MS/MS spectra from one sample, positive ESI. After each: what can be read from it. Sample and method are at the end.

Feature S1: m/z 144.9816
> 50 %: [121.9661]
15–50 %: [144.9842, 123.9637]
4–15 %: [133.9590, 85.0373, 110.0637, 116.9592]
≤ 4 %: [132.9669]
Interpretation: Likely inorganic or metal-containing ion. Observed at 569 s.

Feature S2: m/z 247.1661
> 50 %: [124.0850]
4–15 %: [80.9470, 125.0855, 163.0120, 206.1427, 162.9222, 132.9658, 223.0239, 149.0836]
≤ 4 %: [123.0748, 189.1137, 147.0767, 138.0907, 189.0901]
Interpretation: Best ion formula, uncertain: C12H19N6+. A better scan would help confirm this. Much of the strong signal is not assigned to this ion. Observed at 575 s.

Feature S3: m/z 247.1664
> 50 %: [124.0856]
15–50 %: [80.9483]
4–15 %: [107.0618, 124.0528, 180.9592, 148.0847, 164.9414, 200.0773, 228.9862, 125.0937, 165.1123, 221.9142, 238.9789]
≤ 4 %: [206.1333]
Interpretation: Best ion formula, uncertain: C12H19N6+. A better scan would help confirm this. Observed at 576 s.

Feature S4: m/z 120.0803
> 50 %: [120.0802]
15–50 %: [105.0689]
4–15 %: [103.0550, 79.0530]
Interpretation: Best ion formula, uncertain: C8H10N+. A better scan would help confirm this. Observed at 581 s.

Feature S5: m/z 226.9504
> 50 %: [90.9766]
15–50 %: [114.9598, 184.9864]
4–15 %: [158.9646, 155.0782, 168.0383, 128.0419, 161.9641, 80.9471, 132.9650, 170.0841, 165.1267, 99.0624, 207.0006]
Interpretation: Likely salt cluster ion: C3H3O6Na4+. A better scan would help confirm this. Observed at 593 s.

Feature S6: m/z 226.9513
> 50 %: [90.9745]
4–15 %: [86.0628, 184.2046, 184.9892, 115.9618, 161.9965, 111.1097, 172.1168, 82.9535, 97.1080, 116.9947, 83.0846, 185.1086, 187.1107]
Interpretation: Likely salt cluster ion: C3H3O6Na4+. A better scan would help confirm this. Observed at 594 s.

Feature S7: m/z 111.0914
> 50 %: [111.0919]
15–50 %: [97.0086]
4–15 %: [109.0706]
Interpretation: Ion formula C6H11N2+; adduct and structure open. A better scan would help confirm this. Observed at 594 s.

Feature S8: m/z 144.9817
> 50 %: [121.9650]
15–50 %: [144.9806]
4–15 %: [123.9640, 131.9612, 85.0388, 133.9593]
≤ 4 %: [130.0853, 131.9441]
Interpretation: Likely inorganic or metal-containing ion. Observed at 595 s.

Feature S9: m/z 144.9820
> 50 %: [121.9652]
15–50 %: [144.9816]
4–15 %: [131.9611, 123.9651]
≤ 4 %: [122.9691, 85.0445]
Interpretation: Likely inorganic or metal-containing ion. Observed at 596 s.

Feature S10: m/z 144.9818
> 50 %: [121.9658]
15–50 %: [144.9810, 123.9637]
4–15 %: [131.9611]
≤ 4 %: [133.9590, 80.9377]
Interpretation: Likely inorganic or metal-containing ion. Observed at 597 s.

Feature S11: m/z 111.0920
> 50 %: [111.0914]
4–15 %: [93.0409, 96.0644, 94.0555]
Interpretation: Ion formula C6H11N2+; adduct and structure open. Observed at 598 s.

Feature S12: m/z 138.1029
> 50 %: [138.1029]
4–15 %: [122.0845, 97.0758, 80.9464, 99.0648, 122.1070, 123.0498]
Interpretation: Best ion formula, uncertain: C7H12N3+. Observed at 598 s.

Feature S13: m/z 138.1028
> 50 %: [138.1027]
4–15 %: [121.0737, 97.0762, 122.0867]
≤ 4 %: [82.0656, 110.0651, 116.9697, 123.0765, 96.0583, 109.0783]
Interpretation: Ion formula C7H12N3+; adduct and structure open. Observed at 599 s.

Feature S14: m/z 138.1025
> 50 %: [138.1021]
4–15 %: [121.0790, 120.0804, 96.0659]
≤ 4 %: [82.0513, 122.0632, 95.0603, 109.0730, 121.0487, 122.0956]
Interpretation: Likely formula C7H11N3 ([M+H]+, ion C7H12N3+). Observed at 600 s.

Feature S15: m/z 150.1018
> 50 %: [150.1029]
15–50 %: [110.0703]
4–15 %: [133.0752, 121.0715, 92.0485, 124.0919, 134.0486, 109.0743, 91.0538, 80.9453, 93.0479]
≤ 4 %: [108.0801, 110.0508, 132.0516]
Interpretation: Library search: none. No confident formula. Neutral losses: NH3 to 133.0752. Fragments with one fitting formula: 91.0538 C7H7+. Observed at 601 s.

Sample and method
Species: Escherichia coli
Instrument: maXis 4G
Preparation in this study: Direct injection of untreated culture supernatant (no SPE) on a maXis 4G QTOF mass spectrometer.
Extract: untreated, no SPE
Setting: American Gut bloom isolates
Method: direct injection, maXis 4G
Material: culture supernatant
Data set: AMG Bloom Attack untreated supernatant
Keywords: bloom, bacteria, cultures
Accession: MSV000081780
